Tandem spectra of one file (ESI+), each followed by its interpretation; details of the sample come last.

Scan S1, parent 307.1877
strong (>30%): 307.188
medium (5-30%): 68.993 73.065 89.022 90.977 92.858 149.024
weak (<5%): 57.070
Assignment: Tentative composition C18H27O4+. A better scan would help confirm this. tR 5.0 min.

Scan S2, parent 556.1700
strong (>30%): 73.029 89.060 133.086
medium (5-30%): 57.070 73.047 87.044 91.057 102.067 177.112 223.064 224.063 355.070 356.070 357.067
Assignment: Low-mass fragments fit 89.060 C4H9O2+, 87.044 C4H7O2+, 73.029 C3H5O2+, 57.070 C4H9+. Possible markers: 89.060 (polyethylene glycol unit). tR 5.7 min.

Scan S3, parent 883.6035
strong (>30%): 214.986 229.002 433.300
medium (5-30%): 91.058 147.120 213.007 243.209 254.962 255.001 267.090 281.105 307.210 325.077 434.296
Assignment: Tentative composition C54H84NaO8+. Another ion of the same compound would help confirm this. Much of the strong signal is not assigned to this ion. tR 5.9 min.

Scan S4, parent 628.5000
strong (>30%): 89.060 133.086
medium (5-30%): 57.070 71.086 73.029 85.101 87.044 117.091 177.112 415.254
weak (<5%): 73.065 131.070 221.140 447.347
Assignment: [M+NH4]+ of C32H66O10; a weak lead is CCCCCCCCCCCCCCOCCOCCOCCOCCOCCOCCOCCOCCOCCO or something close to it. (p = 0.62). tR 5.7 min.
Structure candidates for C32H66O10 [M+NH4]+, most likely first: CCCCCCCCCCCCCCOCCOCCOCCOCCOCCOCCOCCOCCOCCO 0.62 | something else 0.38
Fragment ions: 415.254: C18H39O10+ | 177.112: C8H17O4+ | 133.086: C6H13O3+ | 117.091: C6H13O2+ | 89.060: C4H9O2+ | 87.044: C4H7O2+ | 85.101: C6H13+ | 73.029: C3H5O2+ | 71.086: C5H11+ | 57.070: C4H9+

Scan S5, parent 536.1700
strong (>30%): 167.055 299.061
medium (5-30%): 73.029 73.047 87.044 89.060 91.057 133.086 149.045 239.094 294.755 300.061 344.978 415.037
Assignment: Likely siloxane background ion. (p = 0.95). tR 2.2 min.

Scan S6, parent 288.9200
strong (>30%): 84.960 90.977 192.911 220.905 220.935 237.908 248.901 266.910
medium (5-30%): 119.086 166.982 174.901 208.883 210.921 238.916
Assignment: Likely inorganic or metal-containing ion. (p = 0.80). tR 0.9 min.

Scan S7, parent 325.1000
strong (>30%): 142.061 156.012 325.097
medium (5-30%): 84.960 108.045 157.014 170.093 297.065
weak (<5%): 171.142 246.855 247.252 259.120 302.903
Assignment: Likely formula C13H16N4O4S ([M+H]+, ion C13H17N4O4S+). (p = 0.75). tR 3.5 min.
Fragment ions: 325.097: C13H17N4O4S+ (precursor) | 297.065: C11H13N4O4S+ (C2H4 lost) | 259.120: C13H15N4O2+ (H2O2S lost) | 170.093: C7H12N3O2+ (C6H5NO2S lost) | 156.012: C6H6NO2S+ (C7H11N3O2 lost) | 142.061: C5H8N3O2+ (C8H9NO2S lost) | 108.045: C6H6NO+

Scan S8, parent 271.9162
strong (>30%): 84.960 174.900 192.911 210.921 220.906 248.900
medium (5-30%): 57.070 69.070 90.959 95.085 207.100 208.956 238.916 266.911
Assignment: Likely inorganic or metal-containing ion. (p = 0.80). tR 2.4 min.

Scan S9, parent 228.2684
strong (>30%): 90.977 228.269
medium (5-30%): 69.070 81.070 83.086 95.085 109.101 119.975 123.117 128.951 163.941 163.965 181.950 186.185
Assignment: No annotation. tR 4.9 min.

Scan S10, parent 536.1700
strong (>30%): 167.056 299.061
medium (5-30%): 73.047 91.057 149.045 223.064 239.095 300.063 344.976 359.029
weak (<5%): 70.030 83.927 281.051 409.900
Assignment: Likely siloxane background ion. (p = 0.95). tR 4.3 min.

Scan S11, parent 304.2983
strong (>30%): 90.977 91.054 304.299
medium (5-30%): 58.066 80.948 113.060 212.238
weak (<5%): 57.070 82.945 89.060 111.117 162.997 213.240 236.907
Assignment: Ion formula C21H38N+; adduct and structure open. A better scan would help confirm this. tR 5.5 min.

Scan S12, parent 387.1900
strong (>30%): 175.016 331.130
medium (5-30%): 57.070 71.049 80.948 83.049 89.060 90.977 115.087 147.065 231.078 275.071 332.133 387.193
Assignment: Low-mass fragments fit 115.087 C5H11N2O+, 89.060 C4H9O2+, 57.070 C4H9+. Tentative formulas, best first: C21H27N2O5+ (score 0.09, explains 64%). tR 4.8 min.

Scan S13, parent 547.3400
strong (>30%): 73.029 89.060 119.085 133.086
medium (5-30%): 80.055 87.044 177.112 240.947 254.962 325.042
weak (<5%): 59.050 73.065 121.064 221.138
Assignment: Low-mass fragments fit 89.060 C4H9O2+, 87.044 C4H7O2+, 73.029 C3H5O2+. Possible markers: 89.060 (polyethylene glycol unit). tR 5.8 min.

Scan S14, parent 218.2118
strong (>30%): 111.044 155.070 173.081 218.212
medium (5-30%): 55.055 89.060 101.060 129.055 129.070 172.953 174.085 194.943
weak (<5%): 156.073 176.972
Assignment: Ion formula C12H28NO2+; adduct and structure open. tR 2.9 min.

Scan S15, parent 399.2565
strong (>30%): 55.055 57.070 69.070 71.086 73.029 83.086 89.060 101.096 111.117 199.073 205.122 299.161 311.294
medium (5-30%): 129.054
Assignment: Low-mass fragments fit 111.117 C8H15+, 89.060 C4H9O2+, 83.086 C6H11+, 73.029 C3H5O2+, 71.086 C5H11+, 69.070 C5H9+, 57.070 C4H9+, 55.055 C4H7+. Possible markers: 89.060 (polyethylene glycol unit). tR 5.5 min.

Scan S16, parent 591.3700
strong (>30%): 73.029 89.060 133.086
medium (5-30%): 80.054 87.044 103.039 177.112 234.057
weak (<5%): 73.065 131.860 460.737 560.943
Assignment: Low-mass fragments fit 103.039 C4H7O3+, 89.060 C4H9O2+, 87.044 C4H7O2+, 73.029 C3H5O2+. Possible markers: 89.060 (polyethylene glycol unit). tR 5.7 min.

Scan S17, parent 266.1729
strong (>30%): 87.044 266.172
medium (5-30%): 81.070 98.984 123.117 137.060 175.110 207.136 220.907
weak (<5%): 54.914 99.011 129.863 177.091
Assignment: Neutral losses: C3H9NO2 to 175.110. Low-mass fragments fit 123.117 C9H15+, 87.044 C4H7O2+, 81.070 C6H9+. tR 3.7 min.

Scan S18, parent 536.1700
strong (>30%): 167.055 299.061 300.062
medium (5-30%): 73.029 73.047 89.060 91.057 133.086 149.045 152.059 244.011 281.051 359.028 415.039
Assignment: Low-mass fragments fit 89.060 C4H9O2+, 73.029 C3H5O2+. Possible markers: 89.060 (polyethylene glycol unit). tR 2.7 min.

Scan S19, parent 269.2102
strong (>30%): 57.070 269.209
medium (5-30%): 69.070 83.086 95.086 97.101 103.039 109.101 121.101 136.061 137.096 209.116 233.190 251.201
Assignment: Tentative composition C16H29O3+. (p = 0.61). tR 5.1 min.
Fragment ions: 269.209: C16H29O3+ (precursor) | 251.201: C16H27O2+ (H2O lost) | 233.190: C16H25O+ (2 H2O lost) | 137.096: C9H13O+ (C7H16O2 lost) | 121.101: C9H13+ (C7H16O3 lost) | 109.101: C8H13+ (C8H16O3 lost) | 103.039: C4H7O3+ (C12H22 lost) | 97.101: C7H13+ (C9H16O3 lost) | 95.086: C7H11+ (C9H18O3 lost) | 83.086: C6H11+ (C10H18O3 lost) | 69.070: C5H9+ | 57.070: C4H9+

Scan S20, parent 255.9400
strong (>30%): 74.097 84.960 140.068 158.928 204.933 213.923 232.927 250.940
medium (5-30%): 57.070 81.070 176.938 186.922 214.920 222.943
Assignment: Likely inorganic or metal-containing ion. (p = 0.80). tR 2.9 min.

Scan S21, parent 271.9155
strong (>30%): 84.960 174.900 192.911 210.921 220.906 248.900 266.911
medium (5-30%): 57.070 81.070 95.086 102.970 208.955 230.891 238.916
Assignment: Likely inorganic or metal-containing ion. (p = 0.80). tR 1.7 min.

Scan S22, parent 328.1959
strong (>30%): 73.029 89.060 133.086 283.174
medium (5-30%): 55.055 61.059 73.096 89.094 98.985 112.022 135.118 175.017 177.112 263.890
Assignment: [M+NH4]+ of C13H26O8, probably O=COCCOCCOCCOCCOCCOCCO. (p = 0.73). tR 5.9 min.
Structure candidates for C13H26O8 [M+NH4]+, most likely first: O=COCCOCCOCCOCCOCCOCCO 0.73 | something else 0.27
Fragment ions: 283.174: C12H27O7+ (CH3NO lost) | 177.112: C8H17O4+ (C5H13NO4 lost) | 135.118: C10H15+ (C3H15NO8 lost) | 133.086: C6H13O3+ (C7H17NO5 lost) | 89.060: C4H9O2+ | 73.029: C3H5O2+ | 55.055: C4H7+

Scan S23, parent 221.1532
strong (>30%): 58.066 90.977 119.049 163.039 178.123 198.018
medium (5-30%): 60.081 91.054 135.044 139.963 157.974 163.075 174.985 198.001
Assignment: Likely formula C14H20O2 ([M+H]+, ion C14H21O2+). Much of the strong signal is not assigned to this ion. tR 2.3 min.

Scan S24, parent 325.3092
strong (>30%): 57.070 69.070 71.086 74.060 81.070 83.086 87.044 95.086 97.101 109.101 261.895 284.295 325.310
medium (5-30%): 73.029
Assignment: Low-mass fragments fit 109.101 C8H13+, 97.101 C7H13+, 87.044 C4H7O2+, 83.086 C6H11+, 81.070 C6H9+, 74.060 C3H8NO+, 73.029 C3H5O2+, 71.086 C5H11+, 69.070 C5H9+, 57.070 C4H9+. tR 5.8 min.

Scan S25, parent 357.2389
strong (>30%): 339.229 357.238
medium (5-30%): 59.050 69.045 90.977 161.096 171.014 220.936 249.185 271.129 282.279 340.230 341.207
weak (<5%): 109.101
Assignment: Neutral losses: H2O to 339.229. Low-mass fragments fit 69.045 C3H5N2+, 59.050 C3H7O+. tR 5.1 min.

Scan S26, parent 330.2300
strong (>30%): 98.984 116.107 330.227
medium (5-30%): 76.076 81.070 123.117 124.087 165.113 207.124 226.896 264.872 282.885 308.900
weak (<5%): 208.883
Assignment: Tentative composition C17H32NO5+. (p = 0.62). tR 2.1 min.
Fragment ions: 330.227: C17H32NO5+ (precursor) | 207.124: C9H19O5+ (C8H13N lost) | 165.113: C7H17O4+ (C10H15NO lost) | 123.117: C9H15+ | 116.107: C6H14NO+ | 81.070: C6H9+ | 76.076: C3H10NO+

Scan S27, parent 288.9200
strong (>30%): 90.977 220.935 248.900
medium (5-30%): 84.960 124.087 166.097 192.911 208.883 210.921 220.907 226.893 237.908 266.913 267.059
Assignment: Likely inorganic or metal-containing ion. (p = 0.80). tR 2.9 min.

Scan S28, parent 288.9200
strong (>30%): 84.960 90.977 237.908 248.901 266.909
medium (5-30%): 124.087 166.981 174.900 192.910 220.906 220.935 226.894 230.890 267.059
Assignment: Likely inorganic or metal-containing ion. (p = 0.80). tR 1.5 min.

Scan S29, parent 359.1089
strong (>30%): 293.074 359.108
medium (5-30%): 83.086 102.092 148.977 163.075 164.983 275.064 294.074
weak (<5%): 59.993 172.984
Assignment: Low-mass fragments fit 83.086 C6H11+. Tentative formulas, best first: C15H23N2O4S2+ (score 0.09, explains 95%). tR 3.1 min.

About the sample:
Instrument: Q Exactive
Run type: blank
Dataset: ONR RatStudy
Repository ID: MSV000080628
